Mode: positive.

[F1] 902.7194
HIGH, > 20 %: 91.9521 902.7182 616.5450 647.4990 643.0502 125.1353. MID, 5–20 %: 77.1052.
The ion is C56H97NNaO6+. Another ion of the same compound would help confirm this. Some main peaks are unassigned, so the spectrum may be mixed. Retention 19.6 min. Energy setting: 27.5.

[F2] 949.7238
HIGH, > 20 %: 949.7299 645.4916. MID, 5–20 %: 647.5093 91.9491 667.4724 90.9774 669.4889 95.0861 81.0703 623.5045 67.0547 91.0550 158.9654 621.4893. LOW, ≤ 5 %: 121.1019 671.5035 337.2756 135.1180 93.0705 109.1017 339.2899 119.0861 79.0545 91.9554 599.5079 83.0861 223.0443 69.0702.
Ion C61H98NaO6+, likely [M+Na]+ of C61H98O6; structure open. A better scan would help confirm this. Retention 19.6 min. Energy setting: 27.5.
Assigned peaks: 949.7299 C61H98NaO6+ precursor; 647.5093 C43H67O4+; 599.5079 C39H67O4+; 337.2756 C21H37O3+; 135.1180 C10H15+; 121.1019 C9H13+; 119.0861 C9H11+; 109.1017 C8H13+; 95.0861 C7H11+; 93.0705 C7H9+; 91.0550 C7H7+; 83.0861 C6H11+; 81.0703 C6H9+; 79.0545 C6H7+; 69.0702 C5H9+; 67.0547 C5H7+

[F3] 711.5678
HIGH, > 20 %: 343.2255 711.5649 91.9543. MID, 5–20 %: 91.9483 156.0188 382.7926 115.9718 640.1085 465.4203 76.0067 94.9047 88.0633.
Likely the lipid CE 20:4;O (C47H76O3, [M+Na]+). Retention 19.6 min. Energy setting: 27.5.
Assigned peaks: 711.5649 C47H76NaO3+ precursor; 343.2255 C20H32NaO3+; 156.0188 C8H5NaO2+•

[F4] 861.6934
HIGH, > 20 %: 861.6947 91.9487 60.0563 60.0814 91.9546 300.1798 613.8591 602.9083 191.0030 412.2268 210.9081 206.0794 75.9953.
The ion is C54H94NaO6+. A better scan would help confirm this. Some main peaks are unassigned, so the spectrum may be mixed. Retention 19.6 min. Energy setting: 27.5.

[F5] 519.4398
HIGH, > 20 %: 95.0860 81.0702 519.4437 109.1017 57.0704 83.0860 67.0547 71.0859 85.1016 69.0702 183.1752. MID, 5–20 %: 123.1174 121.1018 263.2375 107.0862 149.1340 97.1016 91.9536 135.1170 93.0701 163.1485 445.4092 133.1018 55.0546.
Best ion formula, uncertain: C33H59O4+. Class: Glycerolipids. Retention 19.6 min. Energy setting: 27.5.
Assigned peaks: 519.4437 C33H59O4+ precursor; 263.2375 C18H31O+; 183.1752 C12H23O+; 163.1485 C12H19+; 149.1340 C11H17+; 135.1170 C10H15+; 133.1018 C10H13+; 123.1174 C9H15+; 121.1018 C9H13+; 109.1017 C8H13+; 107.0862 C8H11+; 97.1016 C7H13+; 95.0860 C7H11+; 93.0701 C7H9+; 85.1016 C6H13+; 83.0860 C6H11+; 81.0702 C6H9+; 71.0859 C5H11+; 69.0702 C5H9+; 67.0547 C5H7+; 57.0704 C4H9+; 55.0546 C4H7+

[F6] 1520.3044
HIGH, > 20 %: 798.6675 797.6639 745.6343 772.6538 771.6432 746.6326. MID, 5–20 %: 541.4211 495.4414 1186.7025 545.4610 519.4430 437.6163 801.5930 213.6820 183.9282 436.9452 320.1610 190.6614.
The ion is C94H176NaO12+. Another ion of the same compound would help confirm this. Some main peaks are unassigned, so the spectrum may be mixed. Retention 19.7 min. Energy setting: 27.5.

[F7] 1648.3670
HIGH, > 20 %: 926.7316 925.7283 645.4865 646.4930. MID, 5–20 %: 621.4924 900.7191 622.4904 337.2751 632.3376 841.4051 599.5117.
Best ion formula, uncertain: C104H184NaO12+. Another ion of the same compound would help confirm this. Some main peaks are unassigned, so the spectrum may be mixed. Retention 19.7 min. Energy setting: 27.5.

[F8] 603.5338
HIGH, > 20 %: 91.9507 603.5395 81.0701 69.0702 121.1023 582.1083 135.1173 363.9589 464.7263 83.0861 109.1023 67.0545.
Best ion formula, uncertain: C39H71O4+. Retention 19.6 min. Energy setting: 27.5.
Assigned peaks: 603.5395 C39H71O4+ precursor; 135.1173 C10H15+; 121.1023 C9H13+; 109.1023 C8H13+; 83.0861 C6H11+; 81.0701 C6H9+; 69.0702 C5H9+; 67.0545 C5H7+

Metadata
Mass spectrometer: Thermo Q Exactive Orbitrap
This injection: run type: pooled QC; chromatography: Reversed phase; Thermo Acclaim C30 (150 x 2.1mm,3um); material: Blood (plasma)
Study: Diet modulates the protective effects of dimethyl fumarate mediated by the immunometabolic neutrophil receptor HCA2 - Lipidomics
